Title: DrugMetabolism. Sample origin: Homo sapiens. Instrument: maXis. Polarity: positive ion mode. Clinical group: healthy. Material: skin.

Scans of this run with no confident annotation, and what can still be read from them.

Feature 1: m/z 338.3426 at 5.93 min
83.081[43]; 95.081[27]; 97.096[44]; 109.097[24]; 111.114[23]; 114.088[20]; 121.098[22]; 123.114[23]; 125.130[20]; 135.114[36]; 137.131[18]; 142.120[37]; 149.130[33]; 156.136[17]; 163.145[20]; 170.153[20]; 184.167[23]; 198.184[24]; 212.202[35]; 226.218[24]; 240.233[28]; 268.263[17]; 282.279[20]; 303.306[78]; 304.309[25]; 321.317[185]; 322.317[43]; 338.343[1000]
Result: Ion formula C22H44NO+; adduct and structure open. A better scan would help confirm this.

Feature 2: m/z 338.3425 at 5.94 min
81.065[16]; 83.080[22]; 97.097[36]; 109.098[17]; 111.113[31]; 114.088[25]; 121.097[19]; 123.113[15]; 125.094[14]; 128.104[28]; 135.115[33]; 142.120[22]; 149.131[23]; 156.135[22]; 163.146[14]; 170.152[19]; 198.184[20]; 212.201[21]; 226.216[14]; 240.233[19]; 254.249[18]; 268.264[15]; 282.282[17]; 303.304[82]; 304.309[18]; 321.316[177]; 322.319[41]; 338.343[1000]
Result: Tentatively the lipid FA 22:1 amide (C22H43NO, [M+H]+).
Peaks:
- 135.115 C10H15+
- 149.131 C11H17+
- 163.146 C12H19+
- 170.152 C10H20NO+
- 198.184 C12H24NO+
- 212.201 C13H26NO+
- 226.216 C14H28NO+
- 240.233 C15H30NO+
- 254.249 C16H32NO+
- 268.264 C17H34NO+
- 303.304 C22H39+
- 321.316 C22H41O+
- 338.343 precursor

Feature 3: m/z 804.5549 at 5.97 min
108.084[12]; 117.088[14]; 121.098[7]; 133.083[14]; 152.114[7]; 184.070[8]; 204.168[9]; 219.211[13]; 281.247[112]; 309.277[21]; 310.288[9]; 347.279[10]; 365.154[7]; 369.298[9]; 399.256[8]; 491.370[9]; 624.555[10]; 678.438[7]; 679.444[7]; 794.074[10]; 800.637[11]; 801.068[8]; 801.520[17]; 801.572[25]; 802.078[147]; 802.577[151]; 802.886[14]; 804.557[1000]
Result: Ion formula C46H79NO8P+; adduct and structure open. A better scan would help confirm this.

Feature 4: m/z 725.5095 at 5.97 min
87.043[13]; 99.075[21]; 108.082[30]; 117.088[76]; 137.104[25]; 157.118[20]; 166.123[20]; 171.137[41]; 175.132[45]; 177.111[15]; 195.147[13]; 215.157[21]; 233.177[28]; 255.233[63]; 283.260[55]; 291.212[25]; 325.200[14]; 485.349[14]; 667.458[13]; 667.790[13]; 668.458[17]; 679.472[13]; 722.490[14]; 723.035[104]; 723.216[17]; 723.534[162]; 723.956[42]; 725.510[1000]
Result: Ion formula probably C41H74O8P+. Another ion of the same compound would help confirm this.

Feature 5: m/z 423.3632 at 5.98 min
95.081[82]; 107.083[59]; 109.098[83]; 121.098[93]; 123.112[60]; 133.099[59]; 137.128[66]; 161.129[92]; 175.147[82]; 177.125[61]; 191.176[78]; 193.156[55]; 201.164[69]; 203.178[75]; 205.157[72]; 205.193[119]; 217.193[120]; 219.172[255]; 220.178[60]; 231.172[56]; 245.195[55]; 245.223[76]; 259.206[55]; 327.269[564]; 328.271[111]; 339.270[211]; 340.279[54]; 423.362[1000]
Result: C30H47O+; most likely C30H46O as [M+H]+. No structure assigned.
Peaks:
- 175.147 C13H19+
- 177.125 C12H17O+
- 193.156 C13H21O+
- 201.164 C15H21+
- 203.178 C15H23+
- 205.157 C14H21O+
- 205.193 C15H25+
- 217.193 C16H25+
- 219.172 C15H23O+
- 231.172 C16H23O+
- 245.223 C18H29+
- 259.206 C18H27O+
- 327.269 C23H35O+
- 339.270 C24H35O+
- 423.362 precursor

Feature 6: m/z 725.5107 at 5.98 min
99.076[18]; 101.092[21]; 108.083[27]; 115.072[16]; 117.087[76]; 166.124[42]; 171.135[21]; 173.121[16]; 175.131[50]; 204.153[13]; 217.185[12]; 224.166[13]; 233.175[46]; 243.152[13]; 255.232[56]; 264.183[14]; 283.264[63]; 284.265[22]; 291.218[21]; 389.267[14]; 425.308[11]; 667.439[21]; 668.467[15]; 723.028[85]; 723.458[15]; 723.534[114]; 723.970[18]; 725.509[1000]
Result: Ion formula probably C41H74O8P+. Another ion of the same compound would help confirm this.

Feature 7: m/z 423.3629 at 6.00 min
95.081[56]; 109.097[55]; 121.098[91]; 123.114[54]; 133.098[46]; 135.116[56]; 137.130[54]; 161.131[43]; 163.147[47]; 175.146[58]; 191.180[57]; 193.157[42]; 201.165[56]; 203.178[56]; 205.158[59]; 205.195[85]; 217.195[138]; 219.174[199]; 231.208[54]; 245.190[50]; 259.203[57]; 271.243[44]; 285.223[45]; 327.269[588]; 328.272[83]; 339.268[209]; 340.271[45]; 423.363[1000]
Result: C30H47O+; most likely C30H46O as [M+H]+. No structure assigned.
Peaks:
- 135.116 C10H15+
- 137.130 C10H17+
- 161.131 C12H17+
- 163.147 C12H19+
- 175.146 C13H19+
- 191.180 C14H23+
- 193.157 C13H21O+
- 203.178 C15H23+
- 205.158 C14H21O+
- 205.195 C15H25+
- 217.195 C16H25+
- 219.174 C15H23O+
- 231.208 C17H27+
- 245.190 C17H25O+
- 259.203 C18H27O+
- 271.243 C20H31+
- 285.223 C20H29O+
- 327.269 C23H35O+
- 339.268 C24H35O+
- 423.363 precursor

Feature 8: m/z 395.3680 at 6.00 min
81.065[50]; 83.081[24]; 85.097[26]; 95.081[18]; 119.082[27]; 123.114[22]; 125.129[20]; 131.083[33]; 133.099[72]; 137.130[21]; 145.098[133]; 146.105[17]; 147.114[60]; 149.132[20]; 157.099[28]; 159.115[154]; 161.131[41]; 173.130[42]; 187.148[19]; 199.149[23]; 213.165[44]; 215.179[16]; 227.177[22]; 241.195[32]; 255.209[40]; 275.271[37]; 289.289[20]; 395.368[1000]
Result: Ion formula probably C29H47+. Class: Steroids and steroid derivatives.
Ranked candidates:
- Ikshusterol, CCC(CCC(C)C1CCC2C3C(O)C=C4CC(O)CCC4(C)C3CCC12C)C(C)C as [M+H-2H2O]+ 0.19
- Stigmast-4-ene-3,6-diol, CCC(CCC(C)C1CCC2C3CC(O)C4=CC(O)CCC4(C)C3CCC12C)C(C)C as [M+H-2H2O]+ 0.04
- CCC(CCC(C)C1CCC2C3C=CC4=CC=CCC4(C)C3CCC12C)C(C)C as [M+H]+ 0.04
- other 0.73
Peaks:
- 147.114 C11H15+
- 149.132 C11H17+
- 157.099 C12H13+
- 159.115 C12H15+
- 161.131 C12H17+
- 173.130 C13H17+
- 187.148 C14H19+
- 199.149 C15H19+
- 213.165 C16H21+
- 215.179 C16H23+
- 227.177 C17H23+
- 241.195 C18H25+
- 255.209 C19H27+
- 275.271 C20H35+
- 289.289 C21H37+
- 395.368 precursor

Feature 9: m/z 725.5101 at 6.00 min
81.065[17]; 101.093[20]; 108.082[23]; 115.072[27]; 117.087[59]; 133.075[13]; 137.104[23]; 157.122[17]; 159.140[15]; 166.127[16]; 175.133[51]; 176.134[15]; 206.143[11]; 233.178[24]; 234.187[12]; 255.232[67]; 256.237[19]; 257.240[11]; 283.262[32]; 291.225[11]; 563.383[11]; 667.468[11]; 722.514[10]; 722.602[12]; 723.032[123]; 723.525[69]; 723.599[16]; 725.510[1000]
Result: Ion formula probably C41H74O8P+. Another ion of the same compound would help confirm this.

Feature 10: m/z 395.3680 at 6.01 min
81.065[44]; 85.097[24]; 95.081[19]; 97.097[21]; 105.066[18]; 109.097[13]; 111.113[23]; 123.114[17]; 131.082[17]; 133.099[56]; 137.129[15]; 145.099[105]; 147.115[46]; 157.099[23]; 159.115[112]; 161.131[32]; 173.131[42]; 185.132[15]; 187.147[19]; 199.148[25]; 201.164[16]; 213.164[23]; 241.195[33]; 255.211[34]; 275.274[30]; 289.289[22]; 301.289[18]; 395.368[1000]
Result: Ion formula probably C29H47+. Class: Steroids and steroid derivatives.
Ranked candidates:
- Ikshusterol, CCC(CCC(C)C1CCC2C3C(O)C=C4CC(O)CCC4(C)C3CCC12C)C(C)C as [M+H-2H2O]+ 0.19
- Stigmast-4-ene-3,6-diol, CCC(CCC(C)C1CCC2C3CC(O)C4=CC(O)CCC4(C)C3CCC12C)C(C)C as [M+H-2H2O]+ 0.04
- CCC(CCC(C)C1CCC2C3C=CC4=CC=CCC4(C)C3CCC12C)C(C)C as [M+H]+ 0.04
- other 0.73
Peaks:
- 147.115 C11H15+
- 157.099 C12H13+
- 159.115 C12H15+
- 161.131 C12H17+
- 173.131 C13H17+
- 185.132 C14H17+
- 187.147 C14H19+
- 199.148 C15H19+
- 201.164 C15H21+
- 213.164 C16H21+
- 241.195 C18H25+
- 255.211 C19H27+
- 275.274 C20H35+
- 289.289 C21H37+
- 301.289 C22H37+
- 395.368 precursor

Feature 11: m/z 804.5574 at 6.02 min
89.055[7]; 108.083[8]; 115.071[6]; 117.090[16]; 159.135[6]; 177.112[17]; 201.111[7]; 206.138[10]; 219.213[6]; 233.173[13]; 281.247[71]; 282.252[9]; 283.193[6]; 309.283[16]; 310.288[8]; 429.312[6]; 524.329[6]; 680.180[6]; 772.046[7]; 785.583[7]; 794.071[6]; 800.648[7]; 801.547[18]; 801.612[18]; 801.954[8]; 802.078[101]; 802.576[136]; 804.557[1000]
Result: Ion formula probably C46H79NO8P+. A better scan would help confirm this.

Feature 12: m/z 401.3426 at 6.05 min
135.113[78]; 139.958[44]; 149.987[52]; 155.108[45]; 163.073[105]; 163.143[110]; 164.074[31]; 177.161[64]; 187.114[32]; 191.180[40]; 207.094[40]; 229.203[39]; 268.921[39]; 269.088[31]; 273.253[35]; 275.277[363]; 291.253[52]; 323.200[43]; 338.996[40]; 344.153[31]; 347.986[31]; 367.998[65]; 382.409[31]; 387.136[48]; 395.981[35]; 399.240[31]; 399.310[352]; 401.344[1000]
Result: Ion formula probably C27H45O2+. A better scan would help confirm this.

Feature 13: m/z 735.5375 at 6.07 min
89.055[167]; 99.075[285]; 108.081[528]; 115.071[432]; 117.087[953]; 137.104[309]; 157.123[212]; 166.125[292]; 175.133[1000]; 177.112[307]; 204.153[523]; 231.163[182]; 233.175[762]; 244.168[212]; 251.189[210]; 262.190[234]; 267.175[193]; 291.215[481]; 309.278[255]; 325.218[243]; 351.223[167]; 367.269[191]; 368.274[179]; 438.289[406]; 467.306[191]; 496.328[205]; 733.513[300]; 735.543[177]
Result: By mass alone: 157.123 C9H17O2+, 108.081 C7H10N+.

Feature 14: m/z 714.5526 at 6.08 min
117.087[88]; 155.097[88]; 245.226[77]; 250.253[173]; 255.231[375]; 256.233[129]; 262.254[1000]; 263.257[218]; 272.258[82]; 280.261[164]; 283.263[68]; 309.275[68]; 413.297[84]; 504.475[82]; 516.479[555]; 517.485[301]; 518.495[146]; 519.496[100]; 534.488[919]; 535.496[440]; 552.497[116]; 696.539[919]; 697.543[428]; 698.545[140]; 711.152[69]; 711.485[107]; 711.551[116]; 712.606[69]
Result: Tentatively the lipid HexCer 34:2;O3 (C40H75NO9, [M+H]+).
Peaks:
- 245.226 C18H29+
- 250.253 C17H32N+
- 255.231 C16H31O2+
- 262.254 C18H32N+
- 272.258 C16H34NO2+
- 280.261 C18H34NO+
- 283.263 C18H35O2+
- 309.275 C20H37O2+
- 504.475 C33H62NO2+
- 516.479 C34H62NO2+
- 517.485 C31H65O5+
- 518.495 C34H64NO2+
- 534.488 C34H64NO3+
- 552.497 C34H66NO4+
- 696.539 C40H74NO8+

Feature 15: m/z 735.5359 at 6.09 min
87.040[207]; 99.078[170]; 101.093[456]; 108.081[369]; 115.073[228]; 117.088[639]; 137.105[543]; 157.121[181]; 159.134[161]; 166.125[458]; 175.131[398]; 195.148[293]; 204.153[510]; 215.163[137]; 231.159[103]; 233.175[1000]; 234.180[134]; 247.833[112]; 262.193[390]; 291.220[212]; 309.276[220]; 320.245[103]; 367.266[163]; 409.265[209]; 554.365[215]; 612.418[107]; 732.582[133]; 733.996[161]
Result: By mass alone: 108.081 C7H10N+.

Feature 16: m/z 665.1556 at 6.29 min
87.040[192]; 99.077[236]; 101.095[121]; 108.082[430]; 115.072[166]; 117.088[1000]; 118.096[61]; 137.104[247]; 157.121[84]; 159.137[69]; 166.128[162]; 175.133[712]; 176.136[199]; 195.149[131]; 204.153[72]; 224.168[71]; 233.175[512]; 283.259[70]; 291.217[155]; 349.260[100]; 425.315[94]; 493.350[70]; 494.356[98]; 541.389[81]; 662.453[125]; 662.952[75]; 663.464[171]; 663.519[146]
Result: By mass alone: 118.096 C4H12N3O+, 108.082 C7H10N+.

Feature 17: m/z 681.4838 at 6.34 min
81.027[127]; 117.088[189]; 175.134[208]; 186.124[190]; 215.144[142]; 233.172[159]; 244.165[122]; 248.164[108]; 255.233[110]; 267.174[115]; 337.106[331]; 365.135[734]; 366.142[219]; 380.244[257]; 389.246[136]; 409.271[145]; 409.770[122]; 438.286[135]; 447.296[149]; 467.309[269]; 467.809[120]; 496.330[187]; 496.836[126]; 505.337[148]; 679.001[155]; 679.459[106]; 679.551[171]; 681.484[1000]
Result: Ion formula probably C42H67NO4P+. The selected precursor is its M+1 isotope peak.

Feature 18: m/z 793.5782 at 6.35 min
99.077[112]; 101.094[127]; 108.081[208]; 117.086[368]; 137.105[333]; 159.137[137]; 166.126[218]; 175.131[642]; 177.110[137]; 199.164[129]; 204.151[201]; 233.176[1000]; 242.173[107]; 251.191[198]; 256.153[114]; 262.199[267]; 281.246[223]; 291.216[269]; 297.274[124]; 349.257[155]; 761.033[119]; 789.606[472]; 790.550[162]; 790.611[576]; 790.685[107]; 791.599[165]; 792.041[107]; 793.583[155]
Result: Ion formula probably C44H83NaO8P+. Another ion of the same compound would help confirm this.

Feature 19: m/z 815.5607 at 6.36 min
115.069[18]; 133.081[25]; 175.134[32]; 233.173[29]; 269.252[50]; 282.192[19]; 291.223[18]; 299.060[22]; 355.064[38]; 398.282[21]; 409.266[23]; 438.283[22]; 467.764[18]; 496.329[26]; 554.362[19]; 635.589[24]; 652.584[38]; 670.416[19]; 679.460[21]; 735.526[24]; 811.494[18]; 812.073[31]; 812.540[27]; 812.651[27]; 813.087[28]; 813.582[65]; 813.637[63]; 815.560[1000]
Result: Ion formula probably C46H81NaO8P+. Another ion of the same compound would help confirm this.
